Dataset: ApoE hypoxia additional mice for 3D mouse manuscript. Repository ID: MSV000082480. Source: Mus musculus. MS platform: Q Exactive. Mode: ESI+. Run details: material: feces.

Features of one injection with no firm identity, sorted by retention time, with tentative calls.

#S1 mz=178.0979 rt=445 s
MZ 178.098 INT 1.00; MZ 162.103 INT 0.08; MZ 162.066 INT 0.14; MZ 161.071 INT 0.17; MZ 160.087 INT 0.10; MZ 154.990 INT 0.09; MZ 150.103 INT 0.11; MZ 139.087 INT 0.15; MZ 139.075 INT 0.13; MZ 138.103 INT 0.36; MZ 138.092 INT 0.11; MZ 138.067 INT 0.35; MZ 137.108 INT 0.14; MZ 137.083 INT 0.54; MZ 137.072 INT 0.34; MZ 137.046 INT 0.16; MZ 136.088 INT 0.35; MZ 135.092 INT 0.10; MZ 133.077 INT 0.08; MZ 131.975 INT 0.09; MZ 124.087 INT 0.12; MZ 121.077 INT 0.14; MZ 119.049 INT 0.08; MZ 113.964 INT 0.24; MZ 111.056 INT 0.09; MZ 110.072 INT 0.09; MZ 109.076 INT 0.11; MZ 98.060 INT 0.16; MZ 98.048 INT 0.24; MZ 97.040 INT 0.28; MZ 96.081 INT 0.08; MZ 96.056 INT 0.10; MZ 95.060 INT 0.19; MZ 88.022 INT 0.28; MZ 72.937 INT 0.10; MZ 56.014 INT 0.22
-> Best ion formula, uncertain: C9H12N3O+. This spectrum alone may not be enough to confirm it.
Annotated peaks: 178.098 = precursor; 162.066 = C8H8N3O+ loss of CH4; 161.071 = C9H9N2O+ loss of NH3; 160.087 = C9H10N3+ loss of H2O; 150.103 = C8H12N3+ loss of CO; 139.087 = C7H11N2O+ loss of C2HN; 139.075 = C6H9N3O+•; 138.092 = C8H12NO+ loss of CN2; 138.067 = C6H8N3O+ loss of C3H4; 137.072 = C7H9N2O+ loss of C2H3N; 136.088 = C7H10N3+ loss of C2H2O; 135.092 = C8H11N2+ loss of HNCO; 133.077 = C8H9N2+ loss of CH3NO; 124.087 = C6H10N3+ loss of C3H2O; 121.077 = C7H9N2+ loss of C2H3NO; 119.049 = C8H7O+ loss of CH5N3; 111.056 = C5H7N2O+ loss of C4H5N; 110.072 = C5H8N3+ loss of C4H4O; 109.076 = C6H9N2+ loss of C3H3NO; 98.060 = C5H8NO+ loss of C4H4N2; 97.040 = C4H5N2O+ loss of C5H7N; 96.081 = C6H10N+ loss of C3H2N2O; 96.056 = C4H6N3+ loss of C5H6O; 95.060 = C5H7N2+ loss of C4H5NO; 56.014 = C2H2NO+ loss of C7H10N2

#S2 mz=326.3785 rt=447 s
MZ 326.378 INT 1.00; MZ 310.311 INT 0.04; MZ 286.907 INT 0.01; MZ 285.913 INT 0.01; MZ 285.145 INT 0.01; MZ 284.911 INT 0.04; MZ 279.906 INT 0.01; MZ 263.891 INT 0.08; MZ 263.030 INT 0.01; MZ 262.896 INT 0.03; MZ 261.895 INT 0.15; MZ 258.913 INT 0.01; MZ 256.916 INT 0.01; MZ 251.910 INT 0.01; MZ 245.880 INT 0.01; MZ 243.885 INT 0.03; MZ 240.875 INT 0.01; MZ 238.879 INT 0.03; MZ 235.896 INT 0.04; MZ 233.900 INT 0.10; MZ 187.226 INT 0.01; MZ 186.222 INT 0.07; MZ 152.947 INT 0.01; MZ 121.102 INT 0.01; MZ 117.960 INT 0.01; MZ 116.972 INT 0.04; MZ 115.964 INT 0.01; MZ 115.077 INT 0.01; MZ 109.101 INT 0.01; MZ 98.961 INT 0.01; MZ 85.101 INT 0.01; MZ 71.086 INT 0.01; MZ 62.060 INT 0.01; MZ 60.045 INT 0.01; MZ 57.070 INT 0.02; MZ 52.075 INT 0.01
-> Best ion formula, uncertain: C22H48N+. This spectrum alone may not be enough to confirm it.

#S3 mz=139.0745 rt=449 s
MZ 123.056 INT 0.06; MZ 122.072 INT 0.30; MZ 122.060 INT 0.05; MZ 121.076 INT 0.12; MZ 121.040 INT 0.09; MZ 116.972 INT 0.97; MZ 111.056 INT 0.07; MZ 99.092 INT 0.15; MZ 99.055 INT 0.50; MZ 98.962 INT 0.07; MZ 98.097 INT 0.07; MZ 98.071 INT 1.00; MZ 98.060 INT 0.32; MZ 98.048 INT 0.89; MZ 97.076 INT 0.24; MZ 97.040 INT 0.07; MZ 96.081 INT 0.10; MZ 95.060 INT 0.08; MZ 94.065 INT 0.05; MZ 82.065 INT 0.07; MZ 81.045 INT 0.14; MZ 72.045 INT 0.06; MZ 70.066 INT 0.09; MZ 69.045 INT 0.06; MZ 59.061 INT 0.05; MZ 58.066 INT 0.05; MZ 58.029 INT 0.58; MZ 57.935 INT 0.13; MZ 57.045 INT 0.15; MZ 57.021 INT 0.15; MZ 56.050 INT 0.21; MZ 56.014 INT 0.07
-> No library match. No confident formula. Low-mass fragments fit 123.056 C6H7N2O+, 122.072 C6H8N3+, 111.056 C5H7N2O+, 99.055 C4H7N2O+, 98.071 C4H8N3+, 98.060 C5H8NO+, 97.076 C5H9N2+, 97.040 C4H5N2O+, 95.060 C5H7N2+, 94.065 C6H8N+, 82.065 C5H8N+, 81.045 C4H5N2+, 72.045 C3H6NO+, 70.066 C4H8N+, 69.045 C3H5N2+, 59.061 C2H7N2+, 58.066 C3H8N+.

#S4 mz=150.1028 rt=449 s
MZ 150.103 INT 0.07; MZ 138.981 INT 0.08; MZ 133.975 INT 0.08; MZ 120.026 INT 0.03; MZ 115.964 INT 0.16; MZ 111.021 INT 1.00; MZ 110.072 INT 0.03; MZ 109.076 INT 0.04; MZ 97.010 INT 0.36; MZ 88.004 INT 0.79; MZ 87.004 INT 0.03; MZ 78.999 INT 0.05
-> Best ion formula, uncertain: C8H12N3+. Another ion of the same compound would help confirm this. Some main peaks are unassigned, so the spectrum may be mixed.

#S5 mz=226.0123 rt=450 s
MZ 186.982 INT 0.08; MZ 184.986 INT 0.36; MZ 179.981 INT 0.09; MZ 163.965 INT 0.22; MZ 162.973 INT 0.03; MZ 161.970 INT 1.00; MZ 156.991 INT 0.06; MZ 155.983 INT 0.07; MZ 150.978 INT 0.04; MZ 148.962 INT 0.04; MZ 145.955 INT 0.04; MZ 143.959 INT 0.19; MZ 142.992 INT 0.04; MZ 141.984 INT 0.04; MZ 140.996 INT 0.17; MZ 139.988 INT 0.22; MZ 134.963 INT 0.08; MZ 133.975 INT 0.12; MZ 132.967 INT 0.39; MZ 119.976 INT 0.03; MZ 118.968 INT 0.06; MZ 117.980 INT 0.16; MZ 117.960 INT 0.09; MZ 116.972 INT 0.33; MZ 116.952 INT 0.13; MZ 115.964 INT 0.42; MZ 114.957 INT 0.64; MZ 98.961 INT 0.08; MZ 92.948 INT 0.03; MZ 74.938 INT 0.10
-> Reads as inorganic or metal-containing ion.

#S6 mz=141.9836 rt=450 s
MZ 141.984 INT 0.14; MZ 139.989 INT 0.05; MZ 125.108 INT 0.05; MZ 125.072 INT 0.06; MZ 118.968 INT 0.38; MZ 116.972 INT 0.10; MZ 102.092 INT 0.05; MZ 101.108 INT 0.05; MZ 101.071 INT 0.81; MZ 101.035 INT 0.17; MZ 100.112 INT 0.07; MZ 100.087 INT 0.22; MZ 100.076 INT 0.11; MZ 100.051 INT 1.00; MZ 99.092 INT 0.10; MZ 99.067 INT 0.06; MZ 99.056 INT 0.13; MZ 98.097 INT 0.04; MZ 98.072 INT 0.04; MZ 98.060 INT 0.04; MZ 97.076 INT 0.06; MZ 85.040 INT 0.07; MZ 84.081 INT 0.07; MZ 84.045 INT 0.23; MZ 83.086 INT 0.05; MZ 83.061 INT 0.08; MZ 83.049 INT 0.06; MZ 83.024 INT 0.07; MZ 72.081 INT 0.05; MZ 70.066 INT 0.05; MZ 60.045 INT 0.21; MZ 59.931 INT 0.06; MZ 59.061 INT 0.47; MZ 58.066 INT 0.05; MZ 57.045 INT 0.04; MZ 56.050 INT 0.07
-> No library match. No confident formula.

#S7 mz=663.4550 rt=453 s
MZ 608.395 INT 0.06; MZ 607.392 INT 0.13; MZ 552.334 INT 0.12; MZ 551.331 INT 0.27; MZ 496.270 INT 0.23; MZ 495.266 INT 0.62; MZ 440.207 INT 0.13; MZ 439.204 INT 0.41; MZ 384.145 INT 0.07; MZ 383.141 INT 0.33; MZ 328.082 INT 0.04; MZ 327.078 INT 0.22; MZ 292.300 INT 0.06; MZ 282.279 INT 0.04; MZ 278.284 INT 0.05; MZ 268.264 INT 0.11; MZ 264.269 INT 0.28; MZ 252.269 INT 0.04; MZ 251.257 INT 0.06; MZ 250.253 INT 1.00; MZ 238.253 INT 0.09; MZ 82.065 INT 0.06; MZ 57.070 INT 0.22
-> Ion formula C42H64O4P+; adduct and structure open.
Annotated peaks: 607.392 = C38H56O4P+ loss of C4H8; 551.331 = C34H48O4P+ loss of C8H16; 495.266 = C30H40O4P+ loss of C12H24; 439.204 = C26H32O4P+; 383.141 = C22H24O4P+; 327.078 = C18H16O4P+; 57.070 = C4H9+

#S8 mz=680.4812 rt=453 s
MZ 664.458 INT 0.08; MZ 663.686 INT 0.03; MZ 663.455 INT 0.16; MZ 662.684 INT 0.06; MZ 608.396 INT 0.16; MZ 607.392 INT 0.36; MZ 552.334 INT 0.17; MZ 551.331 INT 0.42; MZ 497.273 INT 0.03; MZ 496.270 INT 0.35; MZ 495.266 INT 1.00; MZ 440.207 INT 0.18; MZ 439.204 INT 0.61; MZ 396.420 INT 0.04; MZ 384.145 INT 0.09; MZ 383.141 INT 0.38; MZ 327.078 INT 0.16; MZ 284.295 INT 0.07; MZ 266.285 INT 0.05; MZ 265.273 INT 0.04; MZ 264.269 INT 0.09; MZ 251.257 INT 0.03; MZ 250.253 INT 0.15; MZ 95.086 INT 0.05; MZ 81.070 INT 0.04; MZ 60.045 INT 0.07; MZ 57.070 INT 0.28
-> Likely Tris(2,4-di-tert-butylphenyl)phosphate, CC(C)(C)c1ccc(OP(=O)(Oc2ccc(C(C)(C)C)cc2C(C)(C)C)Oc2ccc(C(C)(C)C)cc2C(C)(C)C)c(C(C)(C)C)c1 (C42H63O4P, [M+NH4]+). Likely class: Organic phosphoric acids and derivatives.
Candidates for C42H63O4P [M+NH4]+, with the chance of each: Tris(2,4-di-tert-butylphenyl)phosphate, CC(C)(C)c1ccc(OP(=O)(Oc2ccc(C(C)(C)C)cc2C(C)(C)C)Oc2ccc(C(C)(C)C)cc2C(C)(C)C)c(C(C)(C)C)c1: 75%; something else: 25%
Annotated peaks: 663.455 = C42H64O4P+ loss of NH3; 607.392 = C38H56O4P+ loss of C4H11N; 551.331 = C34H48O4P+ loss of C8H19N; 495.266 = C30H40O4P+ loss of C12H27N; 439.204 = C26H32O4P+; 396.420 = C26H54NO+; 383.141 = C22H24O4P+; 327.078 = C18H16O4P+; 284.295 = C18H38NO+; 266.285 = C18H36N+; 264.269 = C18H34N+; 250.253 = C17H32N+; 95.086 = C7H11+; 81.070 = C6H9+; 57.070 = C4H9+

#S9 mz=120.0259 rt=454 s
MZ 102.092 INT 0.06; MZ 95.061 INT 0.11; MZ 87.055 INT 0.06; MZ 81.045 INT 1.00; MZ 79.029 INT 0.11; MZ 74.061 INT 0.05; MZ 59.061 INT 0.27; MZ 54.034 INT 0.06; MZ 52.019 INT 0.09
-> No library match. No confident formula.

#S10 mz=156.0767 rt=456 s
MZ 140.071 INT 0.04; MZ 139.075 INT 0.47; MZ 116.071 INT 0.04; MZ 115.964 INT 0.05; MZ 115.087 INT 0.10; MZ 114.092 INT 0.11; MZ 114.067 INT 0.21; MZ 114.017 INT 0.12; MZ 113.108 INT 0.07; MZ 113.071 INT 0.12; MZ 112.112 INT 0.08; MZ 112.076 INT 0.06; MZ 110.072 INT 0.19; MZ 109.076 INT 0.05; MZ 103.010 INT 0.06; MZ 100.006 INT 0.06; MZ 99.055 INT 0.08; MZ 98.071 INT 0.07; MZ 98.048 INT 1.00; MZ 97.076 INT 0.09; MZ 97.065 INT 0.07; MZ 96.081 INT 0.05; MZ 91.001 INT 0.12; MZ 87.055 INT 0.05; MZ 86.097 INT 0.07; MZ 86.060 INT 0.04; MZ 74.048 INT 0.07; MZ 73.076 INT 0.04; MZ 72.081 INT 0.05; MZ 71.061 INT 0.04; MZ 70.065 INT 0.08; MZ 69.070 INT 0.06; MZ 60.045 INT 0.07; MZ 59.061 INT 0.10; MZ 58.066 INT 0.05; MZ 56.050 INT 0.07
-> Ion C6H10N3O2+, likely [M+H]+ of C6H9N3O2; structure open.
Annotated peaks: 139.075 = C6H9N3O+•; 116.071 = C5H10NO2+ loss of CN2; 114.067 = C4H8N3O+ loss of C2H2O; 113.071 = C5H9N2O+ loss of HNCO; 110.072 = C5H8N3+ loss of CH2O2; 99.055 = C4H7N2O+ loss of C2H3NO; 98.071 = C4H8N3+ loss of C2H2O2; 97.076 = C5H9N2+ loss of CHNO2; 87.055 = C3H7N2O+ loss of C3H3NO; 86.060 = C4H8NO+ loss of C2H2N2O; 73.076 = C3H9N2+ loss of C3HNO2; 72.081 = C4H10N+ loss of C2N2O2; 71.061 = C3H7N2+ loss of C3H3NO2; 70.065 = C4H8N+ loss of C2H2N2O2; 69.070 = C5H9+ loss of CHN3O2; 60.045 = C2H6NO+ loss of C4H4N2O; 59.061 = C2H7N2+ loss of C4H3NO2; 58.066 = C3H8N+ loss of C3H2N2O2; 56.050 = C3H6N+ loss of C3H4N2O2

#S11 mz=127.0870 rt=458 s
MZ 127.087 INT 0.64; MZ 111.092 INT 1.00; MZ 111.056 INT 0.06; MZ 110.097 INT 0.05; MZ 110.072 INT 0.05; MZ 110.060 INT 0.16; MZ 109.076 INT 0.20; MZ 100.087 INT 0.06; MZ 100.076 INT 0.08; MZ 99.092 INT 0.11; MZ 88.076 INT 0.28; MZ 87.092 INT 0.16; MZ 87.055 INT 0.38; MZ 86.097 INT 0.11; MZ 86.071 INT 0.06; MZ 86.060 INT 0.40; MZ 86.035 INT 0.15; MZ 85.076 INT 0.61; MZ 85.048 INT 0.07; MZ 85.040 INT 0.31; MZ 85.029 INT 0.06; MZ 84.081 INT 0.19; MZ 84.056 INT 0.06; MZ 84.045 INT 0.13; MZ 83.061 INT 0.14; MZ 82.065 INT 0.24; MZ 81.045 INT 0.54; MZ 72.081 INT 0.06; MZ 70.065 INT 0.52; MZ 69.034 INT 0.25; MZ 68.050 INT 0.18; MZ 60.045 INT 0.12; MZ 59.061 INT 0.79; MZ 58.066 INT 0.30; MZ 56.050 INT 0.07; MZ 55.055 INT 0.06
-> Ion formula C6H11N2O+; adduct and structure open.
Annotated peaks: 127.087 = precursor; 111.056 = C5H7N2O+ loss of CH4; 110.060 = C6H8NO+ loss of NH3; 109.076 = C6H9N2+ loss of H2O; 100.076 = C5H10NO+ loss of HCN; 99.092 = C5H11N2+ loss of CO; 88.076 = C4H10NO+ loss of C2HN; 87.055 = C3H7N2O+ loss of C3H4; 86.060 = C4H8NO+ loss of C2H3N; 85.076 = C4H9N2+ loss of C2H2O; 85.040 = C3H5N2O+ loss of C3H6; 84.081 = C5H10N+ loss of HNCO; 84.045 = C4H6NO+ loss of C2H5N; 83.061 = C4H7N2+ loss of C2H4O; 82.065 = C5H8N+ loss of CH3NO; 81.045 = C4H5N2+ loss of C2H6O; 72.081 = C4H10N+ loss of C2HNO; 70.065 = C4H8N+ loss of C2H3NO; 69.034 = C4H5O+ loss of C2H6N2; 68.050 = C4H6N+ loss of C2H5NO; 60.045 = C2H6NO+ loss of C4H5N; 59.061 = C2H7N2+ loss of C4H4O; 58.066 = C3H8N+ loss of C3H3NO; 56.050 = C3H6N+ loss of C3H5NO; 55.055 = C4H7+ loss of C2H4N2O

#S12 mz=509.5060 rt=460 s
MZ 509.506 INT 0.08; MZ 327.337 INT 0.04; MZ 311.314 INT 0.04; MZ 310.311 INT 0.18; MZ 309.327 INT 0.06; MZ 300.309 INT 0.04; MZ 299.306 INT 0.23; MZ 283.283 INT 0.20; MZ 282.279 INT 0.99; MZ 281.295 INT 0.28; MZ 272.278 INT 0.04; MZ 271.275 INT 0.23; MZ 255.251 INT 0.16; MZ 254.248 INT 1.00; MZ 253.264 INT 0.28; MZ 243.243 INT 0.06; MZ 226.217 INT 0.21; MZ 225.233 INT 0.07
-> Likely N-[2-(tetradecanoylamino)ethyl]hexadecanamide, CCCCCCCCCCCCCCCC(=O)NCCNC(=O)CCCCCCCCCCCCC or a close isomer (C32H64N2O2, [M+H]+).
Candidates for C32H64N2O2 [M+H]+, with the chance of each: N-[2-(tetradecanoylamino)ethyl]hexadecanamide, CCCCCCCCCCCCCCCC(=O)NCCNC(=O)CCCCCCCCCCCCC: 78%; something else: 22%
Annotated peaks: 509.506 = precursor; 310.311 = C20H40NO+ loss of C12H25NO; 309.327 = C20H41N2+; 299.306 = C18H39N2O+; 282.279 = C18H36NO+; 281.295 = C18H37N2+; 271.275 = C16H35N2O+; 254.248 = C16H32NO+; 253.264 = C16H33N2+; 243.243 = C14H31N2O+; 226.217 = C14H28NO+; 225.233 = C14H29N2+

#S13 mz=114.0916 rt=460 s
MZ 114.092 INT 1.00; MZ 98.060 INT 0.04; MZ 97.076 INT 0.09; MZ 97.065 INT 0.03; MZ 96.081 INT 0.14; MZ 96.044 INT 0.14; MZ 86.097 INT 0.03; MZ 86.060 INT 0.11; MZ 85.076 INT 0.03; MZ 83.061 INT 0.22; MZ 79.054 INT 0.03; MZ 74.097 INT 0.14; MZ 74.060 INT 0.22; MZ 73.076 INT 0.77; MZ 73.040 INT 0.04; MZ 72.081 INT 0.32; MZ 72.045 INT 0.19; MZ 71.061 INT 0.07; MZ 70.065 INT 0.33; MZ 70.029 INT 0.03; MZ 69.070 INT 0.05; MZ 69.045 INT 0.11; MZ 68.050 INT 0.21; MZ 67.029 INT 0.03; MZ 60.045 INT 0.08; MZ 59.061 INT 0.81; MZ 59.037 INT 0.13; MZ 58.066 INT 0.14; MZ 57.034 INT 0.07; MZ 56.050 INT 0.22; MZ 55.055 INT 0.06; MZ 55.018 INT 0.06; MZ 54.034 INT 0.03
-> Ion C6H12NO+, likely [M+H]+ of C6H11NO; structure open.

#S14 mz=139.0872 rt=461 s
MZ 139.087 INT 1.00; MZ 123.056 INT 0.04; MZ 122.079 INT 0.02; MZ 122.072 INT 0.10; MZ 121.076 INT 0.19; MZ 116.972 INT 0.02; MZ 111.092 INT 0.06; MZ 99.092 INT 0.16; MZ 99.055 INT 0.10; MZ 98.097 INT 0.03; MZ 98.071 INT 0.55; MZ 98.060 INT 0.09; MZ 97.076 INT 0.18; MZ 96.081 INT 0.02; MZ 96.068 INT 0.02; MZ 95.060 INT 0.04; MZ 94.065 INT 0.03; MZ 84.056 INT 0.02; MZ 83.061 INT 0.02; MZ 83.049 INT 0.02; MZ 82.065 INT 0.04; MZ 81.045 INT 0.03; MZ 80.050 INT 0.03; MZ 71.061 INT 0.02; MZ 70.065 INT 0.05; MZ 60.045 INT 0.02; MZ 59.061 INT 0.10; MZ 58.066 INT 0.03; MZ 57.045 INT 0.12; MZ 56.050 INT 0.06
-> Ion C7H11N2O+, likely [M+H]+ of C7H10N2O; structure open.
Annotated peaks: 139.087 = precursor; 123.056 = C6H7N2O+ loss of CH4; 121.076 = C7H9N2+ loss of H2O; 111.092 = C6H11N2+ loss of CO; 99.055 = C4H7N2O+ loss of C3H4; 98.060 = C5H8NO+ loss of C2H3N; 97.076 = C5H9N2+ loss of C2H2O; 95.060 = C5H7N2+ loss of C2H4O; 94.065 = C6H8N+ loss of CH3NO; 82.065 = C5H8N+ loss of C2H3NO; 81.045 = C4H5N2+ loss of C3H6O; 80.050 = C5H6N+ loss of C2H5NO; 70.065 = C4H8N+ loss of C3H3NO; 59.061 = C2H7N2+ loss of C5H4O; 58.066 = C3H8N+ loss of C4H3NO; 57.045 = C2H5N2+ loss of C5H6O; 56.050 = C3H6N+ loss of C4H5NO

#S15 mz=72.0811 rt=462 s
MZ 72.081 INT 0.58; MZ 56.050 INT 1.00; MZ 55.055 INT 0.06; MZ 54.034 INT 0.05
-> Ion C4H10N+, likely [M+H]+ of C4H9N; structure open.
Candidates for C4H9N [M+H]+, with the chance of each: Pyrrolidine, C1CCNC1: 18%; 3-Buten-1-amine, C=CCCN: 8%; cyclopropyl(methanidyl)azanium, [CH2-][NH2+]C1CC1: 3%; something else: 71%
Annotated peaks: 72.081 = precursor; 56.050 = C3H6N+ loss of CH4; 55.055 = C4H7+ loss of NH3
